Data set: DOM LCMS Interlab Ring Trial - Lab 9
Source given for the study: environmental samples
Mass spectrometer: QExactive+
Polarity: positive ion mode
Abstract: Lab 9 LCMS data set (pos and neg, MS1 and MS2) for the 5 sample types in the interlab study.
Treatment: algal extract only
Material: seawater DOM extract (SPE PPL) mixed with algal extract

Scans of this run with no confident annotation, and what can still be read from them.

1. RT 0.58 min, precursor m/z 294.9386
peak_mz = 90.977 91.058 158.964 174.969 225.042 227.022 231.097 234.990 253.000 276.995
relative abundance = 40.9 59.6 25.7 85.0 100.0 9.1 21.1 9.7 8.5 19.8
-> Reads as salt cluster ion (C4O4F6Na3+). A better scan would help confirm this.

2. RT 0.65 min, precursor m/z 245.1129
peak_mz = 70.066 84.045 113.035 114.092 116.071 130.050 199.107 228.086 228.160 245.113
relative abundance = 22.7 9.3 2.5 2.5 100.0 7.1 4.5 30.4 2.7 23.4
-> [M+H]+ of C10H16N2O5; best candidate, uncertain: gamma-Glutamylproline, NC(CCC(=O)N1CCCC1C(=O)O)C(=O)O.
Annotated peaks: 245.113 C10H17N2O5+ precursor; 228.086 C10H14NO5+ loss of NH3; 199.107 C9H15N2O3+ loss of CH2O2; 130.050 C5H8NO3+ loss of C5H9NO2; 116.071 C5H10NO2+ loss of C5H7NO3; 84.045 C4H6NO+ loss of C6H11NO4; 70.066 C4H8N+ loss of C6H9NO5
Possible structures for C10H16N2O5 [M+H]+ (probability): gamma-Glutamylproline, NC(CCC(=O)N1CCCC1C(=O)O)C(=O)O (62%); Glu-Pro, NC(CCC(=O)O)C(=O)N1CCCC1C(=O)O (4%); other (34%)

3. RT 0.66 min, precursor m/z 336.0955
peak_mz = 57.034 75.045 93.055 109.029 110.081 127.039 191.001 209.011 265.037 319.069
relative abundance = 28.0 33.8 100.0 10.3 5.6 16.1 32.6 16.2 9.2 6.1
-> [M+NH4]+ of C9H18O10S; a weak lead is O=S(=O)(O)CC1OC(OCC(O)CO)C(O)C(O)C1O or something close to it.
Annotated peaks: 319.069 C9H19O10S+ loss of NH3; 265.037 C9H13O7S+ loss of H9NO3; 209.011 C6H9O6S+ loss of C3H13NO4; 191.001 C6H7O5S+ loss of C3H15NO5; 127.039 C6H7O3+; 109.029 C6H5O2+; 93.055 C3H9O3+; 75.045 C3H7O2+; 57.034 C3H5O+
Possible structures for C9H18O10S [M+NH4]+ (probability): O=S(=O)(O)CC1OC(OCC(O)CO)C(O)C(O)C1O (68%); O=S(=O)(O)CC1OC(OC(CO)CO)C(O)C(O)C1O (9%); other (23%)

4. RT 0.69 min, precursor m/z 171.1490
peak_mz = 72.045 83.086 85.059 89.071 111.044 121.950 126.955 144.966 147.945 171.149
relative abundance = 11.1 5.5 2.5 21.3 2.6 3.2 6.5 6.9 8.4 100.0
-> Ion C9H19N2O+, likely [M+H]+ of C9H18N2O; structure open.
Annotated peaks: 171.149 C9H19N2O+ precursor; 89.071 C3H9N2O+ loss of C6H10; 83.086 C6H11+ loss of C3H8N2O; 72.045 C3H6NO+ loss of C6H13N

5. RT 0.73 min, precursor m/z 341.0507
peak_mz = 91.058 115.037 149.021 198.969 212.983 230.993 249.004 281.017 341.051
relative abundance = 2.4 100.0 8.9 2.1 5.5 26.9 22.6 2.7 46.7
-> Likely O=S(=O)(O)CC1OC(OCC(O)CO)C(O)C(O)C1O or a close isomer (C9H18O10S, [M+Na]+).
Annotated peaks: 341.051 C9H18NaO10S+ precursor; 249.004 C6H10NaO7S+ loss of C3H8O3; 115.037 C3H8NaO3+
Possible structures for C9H18O10S [M+Na]+ (probability): O=S(=O)(O)CC1OC(OCC(O)CO)C(O)C(O)C1O (71%); O=S(=O)(O)CC1OC(OC(CO)CO)C(O)C(O)C1O (13%); other (16%)

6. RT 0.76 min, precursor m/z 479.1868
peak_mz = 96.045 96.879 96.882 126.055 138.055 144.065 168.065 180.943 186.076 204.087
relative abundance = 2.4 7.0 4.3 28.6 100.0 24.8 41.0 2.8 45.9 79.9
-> Likely (NAG)(NAM)-None, CC(=O)NC1C(OC2C(CO)OC(O)C(NC(C)=O)C2OC(C)C(=O)O)OC(CO)C(O)C1O or a close isomer (C19H32N2O13, [M+H-H2O]+).
Annotated peaks: 204.087 C8H14NO5+; 186.076 C8H12NO4+; 168.065 C8H10NO3+; 144.065 C6H10NO3+; 138.055 C7H8NO2+; 126.055 C6H8NO2+
Possible structures (probability): (NAG)(NAM)-None, CC(=O)NC1C(OC2C(CO)OC(O)C(NC(C)=O)C2OC(C)C(=O)O)OC(CO)C(O)C1O as [M+H-H2O]+ (24%); (NAG)(anNAM)-None, CC(=O)NC1C(OC2C3COC(O3)C(NC(C)=O)C2OC(C)C(=O)O)OC(CO)C(O)C1O as [M+H]+ (7%); beta-MurNAc-(1->4)-GlcpNAc, CC(=O)NC1C(O)OC(CO)C(OC2OC(CO)C(O)C(OC(C)C(=O)O)C2NC(C)=O)C1O as [M+H-H2O]+ (7%); CC(=O)NC1C(OC(=O)C(C)OC2C(O)C(CO)OC(O)C2NC(C)=O)OC(CO)C(O)C1O as [M+H-H2O]+ (3%); other (59%)

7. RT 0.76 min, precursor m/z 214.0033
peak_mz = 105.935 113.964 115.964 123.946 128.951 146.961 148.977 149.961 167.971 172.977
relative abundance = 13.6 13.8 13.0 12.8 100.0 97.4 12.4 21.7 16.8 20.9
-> Reads as inorganic or metal-containing ion.

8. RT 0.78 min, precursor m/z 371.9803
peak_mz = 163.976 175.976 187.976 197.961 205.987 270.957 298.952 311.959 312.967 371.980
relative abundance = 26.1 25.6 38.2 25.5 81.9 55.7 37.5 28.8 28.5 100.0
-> Reads as inorganic or metal-containing ion.
